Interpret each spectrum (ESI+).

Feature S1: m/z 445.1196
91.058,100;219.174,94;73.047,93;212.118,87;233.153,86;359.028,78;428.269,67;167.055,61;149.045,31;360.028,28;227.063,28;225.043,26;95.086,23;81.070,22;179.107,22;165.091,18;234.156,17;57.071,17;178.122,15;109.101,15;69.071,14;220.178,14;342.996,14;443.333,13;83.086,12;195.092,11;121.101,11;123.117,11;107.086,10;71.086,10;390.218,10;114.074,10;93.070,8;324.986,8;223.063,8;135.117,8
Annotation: Low-mass fragments fit 149.045 C5H9O5+, 135.117 C10H15+, 123.117 C9H15+, 121.101 C9H13+, 109.101 C8H13+, 107.086 C8H11+, 95.086 C7H11+, 93.070 C7H9+, 83.086 C6H11+, 81.070 C6H9+. Observed at 59.3 min.

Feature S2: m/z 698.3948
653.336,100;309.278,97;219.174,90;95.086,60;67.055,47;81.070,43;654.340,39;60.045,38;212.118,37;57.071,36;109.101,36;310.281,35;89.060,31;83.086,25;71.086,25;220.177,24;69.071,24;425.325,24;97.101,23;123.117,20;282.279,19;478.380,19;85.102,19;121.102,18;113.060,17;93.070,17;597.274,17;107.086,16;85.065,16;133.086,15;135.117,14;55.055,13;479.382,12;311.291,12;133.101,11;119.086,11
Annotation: Low-mass fragments fit 135.117 C10H15+, 133.086 C6H13O3+, 123.117 C9H15+, 121.102 C9H13+, 119.086 C9H11+, 113.060 C6H9O2+, 109.101 C8H13+, 107.086 C8H11+, 97.101 C7H13+, 95.086 C7H11+, 93.070 C7H9+, 89.060 C4H9O2+, 85.102 C6H13+, 85.065 C5H9O+, 83.086 C6H11+, 81.070 C6H9+, 71.086 C5H11+. Commonly read as 133.086 (polyethylene glycol unit), 89.060 (polyethylene glycol unit), though other structures fit. Observed at 59.3 min.

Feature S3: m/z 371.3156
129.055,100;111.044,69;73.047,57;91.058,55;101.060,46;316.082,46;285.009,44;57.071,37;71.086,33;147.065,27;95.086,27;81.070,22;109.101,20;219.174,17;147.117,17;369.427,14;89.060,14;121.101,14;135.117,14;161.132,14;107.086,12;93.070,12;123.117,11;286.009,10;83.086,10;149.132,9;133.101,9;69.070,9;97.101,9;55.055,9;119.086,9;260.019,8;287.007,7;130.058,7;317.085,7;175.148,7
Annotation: [M+H]+ of C22H42O4; probably Di(2-ethylhexyl) adipate, CCCCC(CC)COC(=O)CCCCC(=O)OCC(CC)CCCC or a near isomer. Likely class: Fatty Acyls. Observed at 59.3 min.
Possible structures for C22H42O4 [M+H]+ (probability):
  Di(2-ethylhexyl) adipate, CCCCC(CC)COC(=O)CCCCC(=O)OCC(CC)CCCC 0.29
  Dioctyl adipate, CCCCCCCCOC(=O)CCCCC(=O)OCCCCCCCC 0.13
  not listed 0.58
Fragment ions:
  m/z 55.055 C4H7+
  m/z 57.071 C4H9+
  m/z 69.070 C5H9+
  m/z 71.086 C5H11+
  m/z 81.070 C6H9+
  m/z 83.086 C6H11+
  m/z 93.070 C7H9+
  m/z 95.086 C7H11+
  m/z 97.101 C7H13+
  m/z 101.060 C5H9O2+
  m/z 107.086 C8H11+
  m/z 109.101 C8H13+
  m/z 111.044 C6H7O2+
  m/z 119.086 C9H11+
  m/z 121.101 C9H13+
  m/z 123.117 C9H15+
  m/z 129.055 C6H9O3+
  m/z 133.101 C10H13+
  m/z 135.117 C10H15+
  m/z 147.065 C6H11O4+
  m/z 147.117 C11H15+
  m/z 149.132 C11H17+
  m/z 161.132 C12H17+
  m/z 175.148 C13H19+ (loss of C9H24O4)

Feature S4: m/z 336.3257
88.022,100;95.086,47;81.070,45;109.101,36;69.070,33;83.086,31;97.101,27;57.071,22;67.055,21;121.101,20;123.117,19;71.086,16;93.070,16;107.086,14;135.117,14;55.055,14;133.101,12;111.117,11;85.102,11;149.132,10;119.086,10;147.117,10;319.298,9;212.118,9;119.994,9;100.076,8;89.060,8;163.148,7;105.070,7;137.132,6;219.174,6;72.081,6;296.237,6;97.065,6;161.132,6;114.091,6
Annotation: The ion is C22H42NO+. Observed at 59.3 min.
Fragment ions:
  m/z 55.055 C4H7+
  m/z 57.071 C4H9+
  m/z 67.055 C5H7+
  m/z 69.070 C5H9+
  m/z 71.086 C5H11+
  m/z 72.081 C4H10N+
  m/z 81.070 C6H9+
  m/z 83.086 C6H11+
  m/z 85.102 C6H13+
  m/z 93.070 C7H9+
  m/z 95.086 C7H11+
  m/z 97.065 C6H9O+
  m/z 97.101 C7H13+
  m/z 100.076 C5H10NO+
  m/z 105.070 C8H9+
  m/z 107.086 C8H11+
  m/z 109.101 C8H13+
  m/z 111.117 C8H15+
  m/z 114.091 C6H12NO+
  m/z 119.086 C9H11+
  m/z 121.101 C9H13+
  m/z 123.117 C9H15+
  m/z 133.101 C10H13+
  m/z 135.117 C10H15+
  m/z 137.132 C10H17+ (loss of C12H25NO)
  m/z 147.117 C11H15+ (loss of C11H27NO)
  m/z 149.132 C11H17+ (loss of C11H25NO)
  m/z 161.132 C12H17+ (loss of C10H25NO)
  m/z 163.148 C12H19+ (loss of C10H23NO)

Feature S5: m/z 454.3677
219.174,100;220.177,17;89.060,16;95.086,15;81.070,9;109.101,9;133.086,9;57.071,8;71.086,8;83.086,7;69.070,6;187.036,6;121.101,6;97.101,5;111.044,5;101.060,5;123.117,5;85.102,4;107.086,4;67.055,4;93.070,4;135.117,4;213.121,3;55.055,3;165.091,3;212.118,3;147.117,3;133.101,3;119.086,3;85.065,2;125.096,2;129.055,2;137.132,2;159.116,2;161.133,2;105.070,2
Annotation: Tentative composition C30H48NO2+. Observed at 59.3 min.
Fragment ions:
  m/z 57.071 C4H9+
  m/z 67.055 C5H7+
  m/z 69.070 C5H9+
  m/z 71.086 C5H11+
  m/z 81.070 C6H9+
  m/z 83.086 C6H11+
  m/z 85.102 C6H13+
  m/z 95.086 C7H11+
  m/z 97.101 C7H13+
  m/z 101.060 C5H9O2+
  m/z 107.086 C8H11+
  m/z 109.101 C8H13+
  m/z 111.044 C6H7O2+
  m/z 121.101 C9H13+
  m/z 123.117 C9H15+
  m/z 219.174 C15H23O+

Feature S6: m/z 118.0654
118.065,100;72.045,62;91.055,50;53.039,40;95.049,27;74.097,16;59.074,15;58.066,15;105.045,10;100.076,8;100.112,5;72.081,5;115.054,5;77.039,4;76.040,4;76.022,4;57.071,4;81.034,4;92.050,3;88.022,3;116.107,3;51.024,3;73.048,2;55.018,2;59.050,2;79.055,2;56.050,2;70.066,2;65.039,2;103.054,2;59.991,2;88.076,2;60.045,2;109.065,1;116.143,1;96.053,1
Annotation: The ion is C8H8N+. Observed at 59.3 min.

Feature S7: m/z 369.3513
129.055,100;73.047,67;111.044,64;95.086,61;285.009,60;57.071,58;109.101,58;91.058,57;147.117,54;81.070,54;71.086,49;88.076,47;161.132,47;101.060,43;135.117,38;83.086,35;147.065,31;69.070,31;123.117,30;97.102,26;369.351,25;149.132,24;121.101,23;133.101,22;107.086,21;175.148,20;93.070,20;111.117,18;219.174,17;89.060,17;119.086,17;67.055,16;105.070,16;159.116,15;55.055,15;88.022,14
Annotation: Low-mass fragments fit 161.132 C12H17+, 149.132 C11H17+, 147.117 C11H15+, 135.117 C10H15+, 133.101 C10H13+, 129.055 C6H9O3+, 123.117 C9H15+, 121.101 C9H13+, 119.086 C9H11+, 111.117 C8H15+, 111.044 C6H7O2+, 109.101 C8H13+, 107.086 C8H11+, 105.070 C8H9+, 101.060 C5H9O2+, 97.102 C7H13+, 95.086 C7H11+, 93.070 C7H9+, 89.060 C4H9O2+, 88.076 C4H10NO+, 83.086 C6H11+, 81.070 C6H9+, 71.086 C5H11+. Commonly read as 89.060 (polyethylene glycol unit), though other structures fit. Observed at 59.3 min.

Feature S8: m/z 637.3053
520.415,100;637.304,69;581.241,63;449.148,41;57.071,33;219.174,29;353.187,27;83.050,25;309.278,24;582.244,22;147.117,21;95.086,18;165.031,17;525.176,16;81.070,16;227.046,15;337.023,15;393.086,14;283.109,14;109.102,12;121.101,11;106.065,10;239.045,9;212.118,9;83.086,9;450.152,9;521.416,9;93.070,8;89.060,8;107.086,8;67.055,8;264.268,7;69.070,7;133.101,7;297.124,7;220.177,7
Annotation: Low-mass fragments fit 147.117 C11H15+, 133.101 C10H13+, 121.101 C9H13+, 109.102 C8H13+, 107.086 C8H11+, 106.065 C7H8N+, 95.086 C7H11+, 93.070 C7H9+, 89.060 C4H9O2+, 83.086 C6H11+, 83.050 C5H7O+, 81.070 C6H9+, 69.070 C5H9+. Observed at 59.3 min.

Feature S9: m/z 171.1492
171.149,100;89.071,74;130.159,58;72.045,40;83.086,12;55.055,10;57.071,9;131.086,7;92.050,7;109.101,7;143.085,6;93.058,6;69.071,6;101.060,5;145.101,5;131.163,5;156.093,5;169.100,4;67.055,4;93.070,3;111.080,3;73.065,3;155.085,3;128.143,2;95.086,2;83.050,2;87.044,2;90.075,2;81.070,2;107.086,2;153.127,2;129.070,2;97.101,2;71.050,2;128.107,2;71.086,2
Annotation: Tentatively 3-Cyclohexyl-1,1-dimethylurea, CN(C)C(=O)NC1CCCCC1 (C9H18N2O, [M+H]+). Observed at 59.3 min.
Possible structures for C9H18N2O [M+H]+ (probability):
  3-Cyclohexyl-1,1-dimethylurea, CN(C)C(=O)NC1CCCCC1 0.51
  not listed 0.49
Fragment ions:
  m/z 55.055 C4H7+ (loss of C5H12N2O)
  m/z 57.071 C4H9+ (loss of C5H10N2O)
  m/z 67.055 C5H7+ (loss of C4H12N2O)
  m/z 69.071 C5H9+ (loss of C4H10N2O)
  m/z 72.045 C3H6NO+ (loss of C6H13N)
  m/z 83.086 C6H11+ (loss of C3H8N2O)
  m/z 89.071 C3H9N2O+ (loss of C6H10)
  m/z 92.050 C6H6N+ (loss of C3H13NO)
  m/z 93.070 C7H9+ (loss of C2H10N2O)
  m/z 109.101 C8H13+ (loss of CH6N2O)
  m/z 171.149 C9H19N2O+ precursor

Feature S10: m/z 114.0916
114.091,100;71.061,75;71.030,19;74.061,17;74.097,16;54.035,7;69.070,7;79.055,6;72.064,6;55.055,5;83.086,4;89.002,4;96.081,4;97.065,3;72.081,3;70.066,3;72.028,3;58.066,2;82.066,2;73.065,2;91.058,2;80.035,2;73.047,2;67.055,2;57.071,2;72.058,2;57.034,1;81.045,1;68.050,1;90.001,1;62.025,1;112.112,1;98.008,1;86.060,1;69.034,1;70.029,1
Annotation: C6H12NO+; most likely C6H11NO as [M+H]+. No structure assigned. Observed at 59.3 min.

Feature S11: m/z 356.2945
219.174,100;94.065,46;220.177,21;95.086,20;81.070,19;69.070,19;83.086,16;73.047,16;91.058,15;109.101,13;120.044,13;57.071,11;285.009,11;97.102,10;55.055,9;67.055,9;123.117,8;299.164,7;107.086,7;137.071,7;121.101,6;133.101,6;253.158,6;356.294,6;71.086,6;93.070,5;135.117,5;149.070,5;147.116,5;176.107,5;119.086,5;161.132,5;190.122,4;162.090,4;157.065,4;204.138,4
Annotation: C24H38NO+; most likely C24H37NO as [M+H]+. No structure assigned. Observed at 59.3 min.
Fragment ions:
  m/z 55.055 C4H7+
  m/z 57.071 C4H9+
  m/z 67.055 C5H7+
  m/z 69.070 C5H9+
  m/z 71.086 C5H11+
  m/z 81.070 C6H9+
  m/z 83.086 C6H11+
  m/z 93.070 C7H9+
  m/z 94.065 C6H8N+
  m/z 95.086 C7H11+
  m/z 97.102 C7H13+
  m/z 107.086 C8H11+
  m/z 109.101 C8H13+
  m/z 119.086 C9H11+
  m/z 120.044 C7H6NO+
  m/z 121.101 C9H13+
  m/z 123.117 C9H15+
  m/z 133.101 C10H13+
  m/z 135.117 C10H15+
  m/z 147.116 C11H15+
  m/z 157.065 C11H9O+ (loss of C13H29N)
  m/z 161.132 C12H17+ (loss of C12H21NO)
  m/z 176.107 C11H14NO+ (loss of C13H24)
  m/z 219.174 C15H23O+ (loss of C9H15N)
  m/z 356.294 C24H38NO+ precursor

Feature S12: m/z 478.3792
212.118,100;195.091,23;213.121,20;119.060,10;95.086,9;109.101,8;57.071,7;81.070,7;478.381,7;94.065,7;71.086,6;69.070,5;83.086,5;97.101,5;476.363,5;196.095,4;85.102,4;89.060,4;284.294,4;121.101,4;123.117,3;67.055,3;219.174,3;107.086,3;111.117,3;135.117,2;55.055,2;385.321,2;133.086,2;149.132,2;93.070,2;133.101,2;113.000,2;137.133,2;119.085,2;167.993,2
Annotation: C31H48N3O+; most likely C31H47N3O as [M+H]+. No structure assigned. Likely class: Benzene and substituted derivatives. Observed at 59.3 min.
Possible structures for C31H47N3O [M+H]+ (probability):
  CCCCCCCCCCCCCCCCCC(=O)NC(=Nc1ccccc1)Nc1ccccc1 (in silico) 0.20
  not listed 0.80
Fragment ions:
  m/z 57.071 C4H9+
  m/z 69.070 C5H9+
  m/z 71.086 C5H11+
  m/z 81.070 C6H9+
  m/z 83.086 C6H11+
  m/z 85.102 C6H13+
  m/z 94.065 C6H8N+
  m/z 95.086 C7H11+
  m/z 97.101 C7H13+
  m/z 109.101 C8H13+
  m/z 119.060 C7H7N2+
  m/z 195.091 C13H11N2+
  m/z 212.118 C13H14N3+
  m/z 478.381 C31H48N3O+ precursor

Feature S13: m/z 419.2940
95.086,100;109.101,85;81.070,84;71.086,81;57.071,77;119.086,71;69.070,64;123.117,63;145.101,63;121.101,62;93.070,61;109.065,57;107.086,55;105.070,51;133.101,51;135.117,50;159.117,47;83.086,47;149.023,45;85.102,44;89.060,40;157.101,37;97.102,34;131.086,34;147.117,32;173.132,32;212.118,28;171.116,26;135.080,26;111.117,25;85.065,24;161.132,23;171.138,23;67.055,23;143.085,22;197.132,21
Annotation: Low-mass fragments fit 173.132 C13H17+, 171.138 C10H19O2+, 159.117 C12H15+, 157.101 C12H13+, 147.117 C11H15+, 145.101 C11H13+, 143.085 C11H11+, 135.117 C10H15+, 135.080 C9H11O+, 133.101 C10H13+, 131.086 C10H11+, 123.117 C9H15+, 121.101 C9H13+, 119.086 C9H11+, 111.117 C8H15+, 109.101 C8H13+, 109.065 C7H9O+, 107.086 C8H11+, 105.070 C8H9+, 97.102 C7H13+, 95.086 C7H11+, 93.070 C7H9+, 89.060 C4H9O2+, 85.102 C6H13+, 85.065 C5H9O+, 83.086 C6H11+, 81.070 C6H9+, 71.086 C5H11+, 69.070 C5H9+, 67.055 C5H7+. Commonly read as 89.060 (polyethylene glycol unit), though other structures fit. Observed at 59.3 min.

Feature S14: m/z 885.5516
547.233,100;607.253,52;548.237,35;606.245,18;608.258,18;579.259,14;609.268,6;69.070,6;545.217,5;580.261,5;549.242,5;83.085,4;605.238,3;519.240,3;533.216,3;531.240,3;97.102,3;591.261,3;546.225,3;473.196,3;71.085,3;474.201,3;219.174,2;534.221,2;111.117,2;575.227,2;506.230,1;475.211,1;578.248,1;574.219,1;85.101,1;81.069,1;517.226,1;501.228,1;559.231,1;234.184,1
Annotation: Tentatively Pheophytin-b, C=Cc1c(C)c2cc3nc(c4c5[nH]c(cc6nc(cc1[nH]2)C(C=O)=C6CC)c(C)c5C(=O)C4C(=O)OC)C(CCC(=O)OCC=C(C)CCCC(C)CCCC(C)CCCC(C)C)C3C or a related isomer (C55H72N4O6, [M+H]+). Observed at 59.4 min.

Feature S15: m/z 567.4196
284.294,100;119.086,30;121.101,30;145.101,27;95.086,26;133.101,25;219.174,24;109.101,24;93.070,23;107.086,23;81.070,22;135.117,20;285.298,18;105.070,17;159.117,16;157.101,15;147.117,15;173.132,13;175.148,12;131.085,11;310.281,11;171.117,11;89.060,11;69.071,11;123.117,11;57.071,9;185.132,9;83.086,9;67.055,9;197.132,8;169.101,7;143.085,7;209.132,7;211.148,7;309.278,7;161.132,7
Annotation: C40H55O2+; most likely C40H54O2 as [M+H]+. No structure assigned. Likely class: Prenol lipids. Observed at 59.4 min.
Fragment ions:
  m/z 57.071 C4H9+
  m/z 67.055 C5H7+
  m/z 69.071 C5H9+
  m/z 81.070 C6H9+
  m/z 83.086 C6H11+
  m/z 93.070 C7H9+
  m/z 95.086 C7H11+
  m/z 105.070 C8H9+
  m/z 107.086 C8H11+
  m/z 109.101 C8H13+
  m/z 119.086 C9H11+
  m/z 121.101 C9H13+
  m/z 123.117 C9H15+
  m/z 131.085 C10H11+
  m/z 133.101 C10H13+
  m/z 135.117 C10H15+
  m/z 143.085 C11H11+
  m/z 145.101 C11H13+
  m/z 147.117 C11H15+
  m/z 157.101 C12H13+
  m/z 159.117 C12H15+
  m/z 161.132 C12H17+
  m/z 169.101 C13H13+
  m/z 171.117 C13H15+
  m/z 173.132 C13H17+
  m/z 175.148 C13H19+
  m/z 185.132 C14H17+
  m/z 197.132 C15H17+
  m/z 209.132 C16H17+
  m/z 211.148 C16H19+
  m/z 219.174 C15H23O+
  m/z 309.278 C20H37O2+

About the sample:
Organism: Nelumbo nucifera
Acquired on: Q Exactive
Study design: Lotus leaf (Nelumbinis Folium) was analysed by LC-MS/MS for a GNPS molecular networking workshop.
Material: leaf
Method: Q Exactive
Study: Workshop molecular network
